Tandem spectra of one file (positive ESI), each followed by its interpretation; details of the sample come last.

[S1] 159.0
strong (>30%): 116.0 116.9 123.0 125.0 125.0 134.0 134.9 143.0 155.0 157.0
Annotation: Reads as inorganic or metal-containing ion. Confidence 0.65. Eluted at 2.6 min.

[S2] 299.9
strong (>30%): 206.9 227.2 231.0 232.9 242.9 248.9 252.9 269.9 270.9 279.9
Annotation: Reads as inorganic or metal-containing ion. Confidence 0.65. Eluted at 1.5 min.

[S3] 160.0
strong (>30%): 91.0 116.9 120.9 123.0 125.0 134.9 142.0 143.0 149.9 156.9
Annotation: Reads as inorganic or metal-containing ion. Confidence 0.65. Eluted at 1.3 min.

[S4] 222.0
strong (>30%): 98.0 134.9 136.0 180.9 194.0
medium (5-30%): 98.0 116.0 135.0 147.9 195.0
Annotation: Reads as inorganic or metal-containing ion. Confidence 0.65. Eluted at 1.5 min.

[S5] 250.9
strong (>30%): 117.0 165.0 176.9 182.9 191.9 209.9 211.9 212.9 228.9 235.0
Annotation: Reads as inorganic or metal-containing ion. Confidence 0.65. Eluted at 1.9 min.

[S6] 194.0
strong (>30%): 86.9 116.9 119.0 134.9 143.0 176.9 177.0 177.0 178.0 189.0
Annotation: Reads as inorganic or metal-containing ion. Confidence 0.65. Eluted at 2.6 min.

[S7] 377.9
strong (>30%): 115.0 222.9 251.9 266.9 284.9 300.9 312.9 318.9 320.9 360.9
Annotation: Reads as inorganic or metal-containing ion. Confidence 0.65. Eluted at 2.1 min.

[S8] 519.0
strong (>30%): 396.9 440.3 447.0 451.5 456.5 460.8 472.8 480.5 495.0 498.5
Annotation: Reads as inorganic or metal-containing ion. Confidence 0.65. Eluted at 2.5 min.

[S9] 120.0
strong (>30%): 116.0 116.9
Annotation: Reads as inorganic or metal-containing ion. Confidence 0.80. Eluted at 1.1 min.

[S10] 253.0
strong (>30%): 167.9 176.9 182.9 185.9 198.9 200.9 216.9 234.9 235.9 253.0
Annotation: Reads as inorganic or metal-containing ion. Confidence 0.65. Eluted at 2.0 min.

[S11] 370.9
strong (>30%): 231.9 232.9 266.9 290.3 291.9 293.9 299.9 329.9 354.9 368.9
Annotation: Reads as inorganic or metal-containing ion. Confidence 0.65. Eluted at 2.5 min.

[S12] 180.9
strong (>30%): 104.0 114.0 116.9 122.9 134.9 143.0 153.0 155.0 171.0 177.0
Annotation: Reads as inorganic or metal-containing ion. Confidence 0.65. Eluted at 1.1 min.

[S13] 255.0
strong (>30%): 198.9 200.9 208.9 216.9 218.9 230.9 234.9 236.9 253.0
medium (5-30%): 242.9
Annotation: Reads as inorganic or metal-containing ion. Confidence 0.65. Eluted at 1.9 min.

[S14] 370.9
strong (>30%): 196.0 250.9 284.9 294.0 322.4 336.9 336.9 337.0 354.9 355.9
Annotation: Reads as inorganic or metal-containing ion. Confidence 0.65. Eluted at 1.8 min.

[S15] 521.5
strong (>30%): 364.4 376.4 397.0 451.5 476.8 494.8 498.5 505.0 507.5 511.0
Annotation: Reads as inorganic or metal-containing ion. Confidence 0.65. Eluted at 2.6 min.

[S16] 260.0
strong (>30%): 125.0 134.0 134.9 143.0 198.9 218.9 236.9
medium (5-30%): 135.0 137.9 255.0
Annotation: Reads as inorganic or metal-containing ion. Confidence 0.65. Eluted at 1.3 min.

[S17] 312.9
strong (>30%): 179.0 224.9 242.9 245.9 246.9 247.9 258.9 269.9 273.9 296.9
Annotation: Reads as inorganic or metal-containing ion. Confidence 0.65. Eluted at 1.5 min.

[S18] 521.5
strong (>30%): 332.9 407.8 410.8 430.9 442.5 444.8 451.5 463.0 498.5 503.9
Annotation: Reads as inorganic or metal-containing ion. Confidence 0.65. Eluted at 2.1 min.

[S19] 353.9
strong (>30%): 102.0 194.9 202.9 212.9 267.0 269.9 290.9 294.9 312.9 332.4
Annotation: Reads as inorganic or metal-containing ion. Confidence 0.65. Eluted at 1.4 min.

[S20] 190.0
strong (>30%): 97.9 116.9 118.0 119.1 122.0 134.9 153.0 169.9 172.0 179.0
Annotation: Reads as inorganic or metal-containing ion. Confidence 0.65. Eluted at 2.1 min.

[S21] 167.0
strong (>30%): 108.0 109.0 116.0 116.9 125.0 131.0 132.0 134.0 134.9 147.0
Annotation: Reads as inorganic or metal-containing ion. Confidence 0.65. Eluted at 2.3 min.

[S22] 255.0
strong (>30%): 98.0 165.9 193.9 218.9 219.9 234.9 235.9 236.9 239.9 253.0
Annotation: Reads as inorganic or metal-containing ion. Confidence 0.65. Eluted at 1.4 min.

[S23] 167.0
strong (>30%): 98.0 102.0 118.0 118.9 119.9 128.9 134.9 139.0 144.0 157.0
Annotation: Reads as inorganic or metal-containing ion. Confidence 0.65. Eluted at 1.1 min.

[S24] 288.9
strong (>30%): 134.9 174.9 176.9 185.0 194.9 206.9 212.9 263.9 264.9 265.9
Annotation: Reads as inorganic or metal-containing ion. Confidence 0.65. Eluted at 1.5 min.

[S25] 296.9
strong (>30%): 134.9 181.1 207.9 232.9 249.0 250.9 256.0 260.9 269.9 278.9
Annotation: Reads as inorganic or metal-containing ion. Confidence 0.65. Eluted at 2.0 min.

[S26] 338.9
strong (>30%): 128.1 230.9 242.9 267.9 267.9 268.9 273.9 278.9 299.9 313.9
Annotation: Reads as inorganic or metal-containing ion. Confidence 0.65. Eluted at 2.5 min.

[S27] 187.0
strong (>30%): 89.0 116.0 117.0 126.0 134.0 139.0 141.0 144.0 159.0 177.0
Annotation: Reads as inorganic or metal-containing ion. Confidence 0.65. Eluted at 2.6 min.

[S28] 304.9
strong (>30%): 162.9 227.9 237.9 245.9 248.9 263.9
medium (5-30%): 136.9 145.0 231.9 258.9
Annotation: Reads as inorganic or metal-containing ion. Confidence 0.65. Eluted at 2.4 min.

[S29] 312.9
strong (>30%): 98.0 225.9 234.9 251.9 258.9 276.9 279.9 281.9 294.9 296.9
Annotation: Reads as inorganic or metal-containing ion. Confidence 0.65. Eluted at 2.6 min.

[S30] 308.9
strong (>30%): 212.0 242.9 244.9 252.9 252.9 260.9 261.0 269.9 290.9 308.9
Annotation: Reads as inorganic or metal-containing ion. Confidence 0.65. Eluted at 1.5 min.

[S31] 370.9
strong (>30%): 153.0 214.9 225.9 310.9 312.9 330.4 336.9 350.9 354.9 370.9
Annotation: Reads as inorganic or metal-containing ion. Confidence 0.65. Eluted at 1.2 min.

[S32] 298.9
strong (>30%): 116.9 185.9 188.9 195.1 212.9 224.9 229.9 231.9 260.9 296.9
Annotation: Reads as inorganic or metal-containing ion. Confidence 0.65. Eluted at 2.6 min.

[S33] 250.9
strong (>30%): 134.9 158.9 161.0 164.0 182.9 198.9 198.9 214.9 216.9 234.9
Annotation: Reads as inorganic or metal-containing ion. Confidence 0.65. Eluted at 1.3 min.

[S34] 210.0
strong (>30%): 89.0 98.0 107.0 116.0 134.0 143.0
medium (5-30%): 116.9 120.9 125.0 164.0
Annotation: Reads as inorganic or metal-containing ion. Confidence 0.65. Eluted at 2.4 min.
